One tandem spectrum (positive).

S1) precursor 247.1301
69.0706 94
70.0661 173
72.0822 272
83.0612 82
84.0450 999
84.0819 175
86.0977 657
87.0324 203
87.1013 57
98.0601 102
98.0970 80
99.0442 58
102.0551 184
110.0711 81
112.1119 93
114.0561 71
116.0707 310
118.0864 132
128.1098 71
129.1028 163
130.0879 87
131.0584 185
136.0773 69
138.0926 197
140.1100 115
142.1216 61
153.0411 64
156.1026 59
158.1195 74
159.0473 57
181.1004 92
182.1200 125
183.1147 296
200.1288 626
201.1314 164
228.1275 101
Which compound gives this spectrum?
Ion C10H19N2O5+, likely [M+H]+ of C10H18N2O5; structure open. Confidence 0.76. It comes off at 0.4 min.
Structure candidates for C10H18N2O5 [M+H]+, most likely first: gamma-glutamylvaline, CC(C)C(NC(=O)CCC(N)C(=O)O)C(=O)O (0.13); 2-amino-5-[[(1S)-1-carboxybutyl]amino]-5-oxopentanoic acid, CCCC(NC(=O)CCC(N)C(=O)O)C(=O)O (0.07); H-glu-val-oh, CC(C)C(NC(=O)C(N)CCC(=O)O)C(=O)O (0.06); other (0.74)
Fragment ions: 69.0706 C5H9+ (C5H10N2O5 lost); 70.0661 C4H8N+ (C6H11NO5 lost); 72.0822 C4H10N+ (C6H9NO5 lost); 83.0612 C4H7N2+ (C6H12O5 lost); 84.0450 C4H6NO+ (C6H13NO4 lost); 84.0819 C5H10N+ (C5H9NO5 lost); 86.0977 C5H12N+ (C5H7NO5 lost); 98.0601 C5H8NO+ (C5H11NO4 lost); 98.0970 C6H12N+ (C4H7NO5 lost); 99.0442 C5H7O2+ (C5H12N2O3 lost); 102.0551 C4H8NO2+ (C6H11NO3 lost); 112.1119 C7H14N+ (C3H5NO5 lost); 114.0561 C5H8NO2+ (C5H11NO3 lost); 116.0707 C5H10NO2+ (C5H9NO3 lost); 118.0864 C5H12NO2+ (C5H7NO3 lost); 129.1028 C6H13N2O+ (C4H6O4 lost); 130.0879 C6H12NO2+ (C4H7NO3 lost); 136.0773 C8H10NO+ (C2H9NO4 lost); 138.0926 C8H12NO+ (C2H7NO4 lost); 156.1026 C8H14NO2+ (C2H5NO3 lost); 183.1147 C9H15N2O2+ (CH2O2 + H2O lost)

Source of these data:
Organism or sample type: Mus musculus
Acquired on: maXis
Preparation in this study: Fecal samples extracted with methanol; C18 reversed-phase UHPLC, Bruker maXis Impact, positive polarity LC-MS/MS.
Material: feces
Extract: methanol
Method: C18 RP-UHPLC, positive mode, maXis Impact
Dataset: SEED Mouse Fecal
Accession: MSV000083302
